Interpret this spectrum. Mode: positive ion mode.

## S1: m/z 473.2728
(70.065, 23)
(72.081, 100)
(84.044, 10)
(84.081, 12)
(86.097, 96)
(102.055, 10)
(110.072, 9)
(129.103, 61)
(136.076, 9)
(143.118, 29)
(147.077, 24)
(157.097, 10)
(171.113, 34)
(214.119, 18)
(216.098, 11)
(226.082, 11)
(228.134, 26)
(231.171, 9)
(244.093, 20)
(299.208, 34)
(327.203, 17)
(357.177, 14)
Peaks explained: 129.103 C6H13N2O+, 86.097 C5H12N+, 72.081 C4H10N+. Ion formula probably C20H37N6O7+. Confidence 0.55. Eluted at 2.3 min.
Structure candidates for C20H36N6O7 [M+H]+, most likely first: CC(C)CC(NC(=O)CN)C(=O)NCC(=O)NC(C(=O)NCC(=O)NC(C)C(=O)O)C(C)C (in silico): 0.10; something else: 0.90

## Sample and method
Organism: Homo sapiens
Instrument: Q Exactive
Preparation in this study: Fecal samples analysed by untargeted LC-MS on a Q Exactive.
Material: feces
Clinical group: inflammatory bowel disease
Study: IBD Stool Samples Metabolomics
